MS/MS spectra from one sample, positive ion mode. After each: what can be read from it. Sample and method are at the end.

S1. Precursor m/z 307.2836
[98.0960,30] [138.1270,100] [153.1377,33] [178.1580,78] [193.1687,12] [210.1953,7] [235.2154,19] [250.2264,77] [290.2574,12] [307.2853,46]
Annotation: Tentatively CCC1CC(=NN=C2CC(C)(C)NC(C)(C)C2)CC(C)(C)N1 or a related isomer (C18H34N4, [M+H]+). Elutes at 1764 s.
Chance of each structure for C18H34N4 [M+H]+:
CC1(C)CC(=NN=C2CC(C)(C)NC(C)(C)C2)CC(C)(C)N1, p=22%
CCC1CC(=NN=C2CC(C)(C)NC(C)(C)C2)CC(C)(C)N1, p=9%
none of these, p=69%
Peak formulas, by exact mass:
m/z 307.2853 C18H35N4+ (precursor)
m/z 290.2574 C18H32N3+ loss of NH3
m/z 250.2264 C15H28N3+ loss of C3H7N
m/z 235.2154 C15H27N2+ loss of C3H8N2
m/z 210.1953 C12H24N3+ loss of C6H11N
m/z 193.1687 C12H21N2+
m/z 178.1580 C12H20N+
m/z 153.1377 C9H17N2+
m/z 138.1270 C9H16N+
m/z 98.0960 C6H12N+

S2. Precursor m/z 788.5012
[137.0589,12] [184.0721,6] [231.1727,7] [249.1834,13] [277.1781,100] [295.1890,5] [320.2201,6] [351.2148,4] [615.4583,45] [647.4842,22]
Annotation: Tentative composition C41H75NO11P+. Elutes at 1690 s.
Peak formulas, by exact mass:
m/z 647.4842 C39H67O7+
m/z 320.2201 C19H30NO3+
m/z 295.1890 C17H27O4+
m/z 277.1781 C17H25O3+
m/z 249.1834 C16H25O2+
m/z 231.1727 C16H23O+
m/z 184.0721 C5H15NO4P+
m/z 137.0589 C8H9O2+

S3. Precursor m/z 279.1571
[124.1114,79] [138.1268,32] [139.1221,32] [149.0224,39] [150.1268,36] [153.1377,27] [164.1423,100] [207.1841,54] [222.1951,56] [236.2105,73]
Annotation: Tentative composition C16H23O4+. Some main peaks are unassigned, so the spectrum may be mixed. Elutes at 1879 s.

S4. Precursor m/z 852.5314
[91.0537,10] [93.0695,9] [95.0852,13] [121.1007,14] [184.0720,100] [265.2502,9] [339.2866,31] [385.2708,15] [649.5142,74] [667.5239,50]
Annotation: C46H79NO11P+; most likely C46H78NO11P as [M+H]+. No structure assigned. Elutes at 1767 s.
Peak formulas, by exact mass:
m/z 339.2866 C21H39O3+
m/z 265.2502 C18H33O+
m/z 184.0720 C5H15NO4P+
m/z 121.1007 C9H13+
m/z 95.0852 C7H11+
m/z 93.0695 C7H9+
m/z 91.0537 C7H7+

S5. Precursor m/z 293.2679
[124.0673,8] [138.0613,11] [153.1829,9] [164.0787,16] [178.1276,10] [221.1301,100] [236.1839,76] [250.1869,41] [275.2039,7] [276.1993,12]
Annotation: Ion formula C17H33N4+; adduct and structure open. This scan alone may not settle the call. Some main peaks are unassigned, so the spectrum may be mixed. Elutes at 1881 s.

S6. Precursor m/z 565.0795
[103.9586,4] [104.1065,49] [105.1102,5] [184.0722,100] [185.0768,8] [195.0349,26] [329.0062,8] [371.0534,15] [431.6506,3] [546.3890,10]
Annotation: Tentative composition C16H27N2O16P2+. This scan alone may not settle the call. Elutes at 1686 s.
Chance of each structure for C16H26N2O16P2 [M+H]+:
dTDP-D-glucose, Cc1cn(C2CC(O)C(COP(=O)(O)OP(=O)(O)OC3OC(CO)C(O)C(O)C3O)O2)c(=O)[nH]c1=O, p=23%
none of these, p=77%
Peak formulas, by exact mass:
m/z 184.0722 C5H15NO4P+
m/z 104.1065 C5H14NO+

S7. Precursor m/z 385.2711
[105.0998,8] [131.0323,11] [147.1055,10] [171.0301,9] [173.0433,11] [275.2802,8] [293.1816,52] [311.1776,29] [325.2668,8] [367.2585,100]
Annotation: Ion formula C25H37O3+; adduct and structure open. This scan alone may not settle the call. Some main peaks are unassigned, so the spectrum may be mixed. Elutes at 1842 s.

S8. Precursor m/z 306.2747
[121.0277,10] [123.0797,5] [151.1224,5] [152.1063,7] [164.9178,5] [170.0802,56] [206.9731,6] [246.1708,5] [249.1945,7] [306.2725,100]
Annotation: No annotation. Elutes at 1703 s.

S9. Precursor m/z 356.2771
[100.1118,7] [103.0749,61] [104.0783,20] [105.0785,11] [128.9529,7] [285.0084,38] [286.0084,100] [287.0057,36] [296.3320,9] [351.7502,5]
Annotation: By mass alone: 103.0749 C5H11O2+, 100.1118 C6H14N+. Elutes at 1724 s.

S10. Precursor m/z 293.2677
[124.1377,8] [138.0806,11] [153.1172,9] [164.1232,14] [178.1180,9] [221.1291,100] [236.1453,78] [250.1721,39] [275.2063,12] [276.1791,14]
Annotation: Ion formula C17H33N4+; adduct and structure open. This scan alone may not settle the call. Some main peaks are unassigned, so the spectrum may be mixed. Elutes at 1805 s.

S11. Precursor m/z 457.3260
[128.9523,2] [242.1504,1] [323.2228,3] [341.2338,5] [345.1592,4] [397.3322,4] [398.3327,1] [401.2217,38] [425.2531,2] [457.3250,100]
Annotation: Tentative composition C27H46NaO4+. This ion alone may not settle the call. Elutes at 1739 s.

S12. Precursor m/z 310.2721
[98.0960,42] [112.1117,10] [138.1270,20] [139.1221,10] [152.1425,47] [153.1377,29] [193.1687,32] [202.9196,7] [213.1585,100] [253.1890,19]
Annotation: Tentative composition C19H36NO2+. This scan alone may not settle the call. Elutes at 1684 s.

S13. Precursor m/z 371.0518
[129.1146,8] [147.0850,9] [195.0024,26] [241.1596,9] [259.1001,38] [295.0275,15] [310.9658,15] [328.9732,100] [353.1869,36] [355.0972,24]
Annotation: Likely metal adduct ion. This scan alone may not settle the call. Elutes at 1681 s.

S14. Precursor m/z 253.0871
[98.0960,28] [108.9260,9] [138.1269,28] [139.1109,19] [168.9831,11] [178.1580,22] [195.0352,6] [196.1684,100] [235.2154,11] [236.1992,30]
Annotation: By mass alone: 139.1109 C9H15O+. Elutes at 1771 s.

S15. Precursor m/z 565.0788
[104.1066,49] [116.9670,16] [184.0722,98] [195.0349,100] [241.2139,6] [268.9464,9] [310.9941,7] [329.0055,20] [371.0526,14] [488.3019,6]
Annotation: Tentatively dTDP-D-glucose, Cc1cn(C2CC(O)C(COP(=O)(O)OP(=O)(O)OC3OC(CO)C(O)C(O)C3O)O2)c(=O)[nH]c1=O or a related isomer (C16H26N2O16P2, [M+H]+). This scan alone may not settle the call. Elutes at 1746 s.
Chance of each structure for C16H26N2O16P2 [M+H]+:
dTDP-D-glucose, Cc1cn(C2CC(O)C(COP(=O)(O)OP(=O)(O)OC3OC(CO)C(O)C(O)C3O)O2)c(=O)[nH]c1=O, p=27%
none of these, p=73%
Peak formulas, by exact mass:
m/z 371.0526 C14H17N2O6P2+
m/z 184.0722 C5H15NO4P+
m/z 104.1066 C5H14NO+

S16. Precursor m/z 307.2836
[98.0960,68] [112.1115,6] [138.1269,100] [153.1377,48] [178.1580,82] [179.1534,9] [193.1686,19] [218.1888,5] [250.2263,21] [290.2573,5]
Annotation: Tentatively CCC1CC(=NN=C2CC(C)(C)NC(C)(C)C2)CC(C)(C)N1 or a related isomer (C18H34N4, [M+H]+). Elutes at 1828 s.
Chance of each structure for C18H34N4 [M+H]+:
CC1(C)CC(=NN=C2CC(C)(C)NC(C)(C)C2)CC(C)(C)N1, p=22%
CCC1CC(=NN=C2CC(C)(C)NC(C)(C)C2)CC(C)(C)N1, p=9%
none of these, p=69%
Peak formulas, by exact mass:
m/z 290.2573 C18H32N3+ loss of NH3
m/z 250.2263 C15H28N3+ loss of C3H7N
m/z 218.1888 C15H24N+ loss of C3H11N3
m/z 193.1686 C12H21N2+
m/z 179.1534 C11H19N2+
m/z 178.1580 C12H20N+
m/z 153.1377 C9H17N2+
m/z 138.1269 C9H16N+
m/z 112.1115 C7H14N+
m/z 98.0960 C6H12N+

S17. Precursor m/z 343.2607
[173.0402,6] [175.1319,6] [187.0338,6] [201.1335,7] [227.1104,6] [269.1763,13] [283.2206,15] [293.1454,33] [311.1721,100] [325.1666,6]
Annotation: Ion formula C23H35O2+; adduct and structure open. This scan alone may not settle the call. Some main peaks are unassigned, so the spectrum may be mixed. Elutes at 1781 s.

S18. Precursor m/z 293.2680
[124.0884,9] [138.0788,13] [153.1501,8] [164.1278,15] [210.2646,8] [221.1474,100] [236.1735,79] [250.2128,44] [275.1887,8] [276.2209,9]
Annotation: Ion formula C17H33N4+; adduct and structure open. This scan alone may not settle the call. Some main peaks are unassigned, so the spectrum may be mixed. Elutes at 1739 s.

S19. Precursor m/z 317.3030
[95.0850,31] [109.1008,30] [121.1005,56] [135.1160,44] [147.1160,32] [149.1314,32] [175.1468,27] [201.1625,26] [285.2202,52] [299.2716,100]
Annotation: Tentative composition C19H41O3+. The call may need more than this one scan. Elutes at 1682 s.

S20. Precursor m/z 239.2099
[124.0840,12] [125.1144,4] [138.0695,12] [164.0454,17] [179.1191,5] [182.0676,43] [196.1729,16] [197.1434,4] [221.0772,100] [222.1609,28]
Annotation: Ion formula C14H27N2O+; adduct and structure open. This scan alone may not settle the call. Some main peaks are unassigned, so the spectrum may be mixed. Elutes at 1778 s.

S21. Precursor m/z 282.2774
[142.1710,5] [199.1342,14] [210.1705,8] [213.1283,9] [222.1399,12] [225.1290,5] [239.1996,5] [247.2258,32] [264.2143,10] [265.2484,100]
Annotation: Tentative composition C18H36NO+. Elutes at 1726 s.

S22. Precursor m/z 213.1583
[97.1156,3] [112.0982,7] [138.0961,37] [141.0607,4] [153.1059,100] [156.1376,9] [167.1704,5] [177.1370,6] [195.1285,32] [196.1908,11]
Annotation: Ion formula C11H21N2O2+; adduct and structure open. This scan alone may not settle the call. Some main peaks are unassigned, so the spectrum may be mixed. Elutes at 1694 s.

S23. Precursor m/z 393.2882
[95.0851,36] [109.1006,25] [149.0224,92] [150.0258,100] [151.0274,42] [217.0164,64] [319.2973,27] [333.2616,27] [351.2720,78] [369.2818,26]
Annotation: By mass alone: 109.1006 C8H13+, 95.0851 C7H11+. Elutes at 1878 s.

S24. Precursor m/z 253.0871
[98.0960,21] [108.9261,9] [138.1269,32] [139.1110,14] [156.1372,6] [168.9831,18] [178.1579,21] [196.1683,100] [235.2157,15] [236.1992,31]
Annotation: By mass alone: 139.1110 C9H15O+. Elutes at 1707 s.

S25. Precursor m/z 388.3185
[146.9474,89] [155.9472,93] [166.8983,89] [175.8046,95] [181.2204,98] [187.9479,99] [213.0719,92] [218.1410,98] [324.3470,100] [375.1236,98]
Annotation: Tentative composition C25H42NO2+. This scan alone may not settle the call. Elutes at 1784 s.

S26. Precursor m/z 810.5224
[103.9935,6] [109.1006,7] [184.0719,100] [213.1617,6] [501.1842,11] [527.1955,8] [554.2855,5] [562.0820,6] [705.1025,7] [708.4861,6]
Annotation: Tentative composition C44H77NO10P+. Likely class: Glycerophospholipids. Elutes at 1866 s.
Peak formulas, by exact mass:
m/z 554.2855 C28H45NO8P+
m/z 501.1842 C23H34O10P+
m/z 213.1617 C16H21+
m/z 184.0719 C5H15NO4P+
m/z 109.1006 C8H13+

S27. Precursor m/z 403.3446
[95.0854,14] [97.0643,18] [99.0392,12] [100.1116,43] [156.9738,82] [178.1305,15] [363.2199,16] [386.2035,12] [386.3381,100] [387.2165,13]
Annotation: By mass alone: 100.1116 C6H14N+, 97.0643 C6H9O+, 95.0854 C7H11+. Elutes at 1814 s.

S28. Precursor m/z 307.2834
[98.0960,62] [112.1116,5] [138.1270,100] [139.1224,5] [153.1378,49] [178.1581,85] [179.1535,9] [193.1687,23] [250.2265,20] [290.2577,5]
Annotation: Tentatively CCC1CC(=NN=C2CC(C)(C)NC(C)(C)C2)CC(C)(C)N1 or a related isomer (C18H34N4, [M+H]+). Elutes at 1670 s.
Chance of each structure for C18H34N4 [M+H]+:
CC1(C)CC(=NN=C2CC(C)(C)NC(C)(C)C2)CC(C)(C)N1, p=22%
CCC1CC(=NN=C2CC(C)(C)NC(C)(C)C2)CC(C)(C)N1, p=9%
none of these, p=69%
Peak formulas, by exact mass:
m/z 290.2577 C18H32N3+ loss of NH3
m/z 250.2265 C15H28N3+ loss of C3H7N
m/z 193.1687 C12H21N2+
m/z 179.1535 C11H19N2+
m/z 178.1581 C12H20N+
m/z 153.1378 C9H17N2+
m/z 139.1224 C8H15N2+
m/z 138.1270 C9H16N+
m/z 112.1116 C7H14N+
m/z 98.0960 C6H12N+

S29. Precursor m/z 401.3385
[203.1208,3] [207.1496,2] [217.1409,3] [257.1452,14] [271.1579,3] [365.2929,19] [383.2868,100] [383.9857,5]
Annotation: Ion formula C27H45O2+; adduct and structure open. This scan alone may not settle the call. Some main peaks are unassigned, so the spectrum may be mixed. Elutes at 1791 s.

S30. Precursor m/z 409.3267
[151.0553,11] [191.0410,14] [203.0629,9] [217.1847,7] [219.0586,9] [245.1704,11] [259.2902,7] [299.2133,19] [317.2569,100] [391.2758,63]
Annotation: Ion formula C25H45O4+; adduct and structure open. This scan alone may not settle the call. Some main peaks are unassigned, so the spectrum may be mixed. Elutes at 1684 s.

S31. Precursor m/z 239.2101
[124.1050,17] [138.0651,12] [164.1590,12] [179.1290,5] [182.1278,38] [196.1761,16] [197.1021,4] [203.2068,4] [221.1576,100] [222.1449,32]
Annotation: Ion formula C14H27N2O+; adduct and structure open. This scan alone may not settle the call. Some main peaks are unassigned, so the spectrum may be mixed. Elutes at 1714 s.

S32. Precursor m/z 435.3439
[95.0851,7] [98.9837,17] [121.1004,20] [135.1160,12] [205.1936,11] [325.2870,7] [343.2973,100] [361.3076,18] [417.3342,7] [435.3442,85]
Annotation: C27H47O4+; most likely C27H46O4 as [M+H]+. No structure assigned. Elutes at 1728 s.
Peak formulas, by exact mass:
m/z 435.3442 C27H47O4+ (precursor)
m/z 417.3342 C27H45O3+ loss of H2O
m/z 361.3076 C24H41O2+ loss of C3H6O2
m/z 343.2973 C24H39O+ loss of C3H8O3
m/z 325.2870 C24H37+
m/z 205.1936 C15H25+
m/z 135.1160 C10H15+
m/z 121.1004 C9H13+
m/z 95.0851 C7H11+

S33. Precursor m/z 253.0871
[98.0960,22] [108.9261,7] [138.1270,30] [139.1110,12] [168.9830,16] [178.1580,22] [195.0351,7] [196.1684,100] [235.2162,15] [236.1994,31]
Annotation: By mass alone: 139.1110 C9H15O+. Elutes at 1833 s.

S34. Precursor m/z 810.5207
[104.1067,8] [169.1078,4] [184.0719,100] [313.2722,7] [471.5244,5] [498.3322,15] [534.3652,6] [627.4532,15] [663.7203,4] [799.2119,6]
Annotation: Tentative composition C44H77NO10P+. Likely class: Glycerophospholipids. Elutes at 1805 s.
Chance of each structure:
CCCCCC=CCC1C(=CC2OC2CCCC(=O)OC(COC(=O)CCCCCCCCCCCCCCC)COP(=O)([O-])OCC[N+](C)(C)C)C(=O)CC1O as [M+H-H2O]+, p=10%
CCCCCC=CCC1C=CC(=O)C1=CC1OC1CCCC(=O)OC(COC(=O)CCCCCCCCCCCCCCC)COP(=O)([O-])OCC[N+](C)(C)C as [M+H]+, p=5%
CCCCCC=CCC1C=CC(=O)C1=CC1OC1CCCC(=O)OC(COC(=O)CCCCCCCCCCCCCCC)COP(=O)(O)OCC[N+](C)(C)C as [M]+, p=4%
CCCCCCCCCCCCCCCC(=O)OCC(COP(=O)([O-])OCC[N+](C)(C)C)OC(=O)CCCC=CCC1C=CC(=O)C1=CC1OC1CCCCC as [M+H]+, p=3%
none of these, p=78%
Peak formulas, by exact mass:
m/z 498.3322 C27H49NO5P+
m/z 313.2722 C19H37O3+
m/z 184.0719 C5H15NO4P+
m/z 104.1067 C5H14NO+

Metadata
Organism or sample type: Mus musculus
Study design: Lipidomics of mouse lungs during normal postnatal development, comparing post-natal day 7, day 14 and adult animals. Lipid fractions from a modified Folch extraction were analysed by LC-MS/MS.
Strain: C57BL/6J
Method: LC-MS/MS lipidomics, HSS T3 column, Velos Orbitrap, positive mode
Material: lung
Dataset: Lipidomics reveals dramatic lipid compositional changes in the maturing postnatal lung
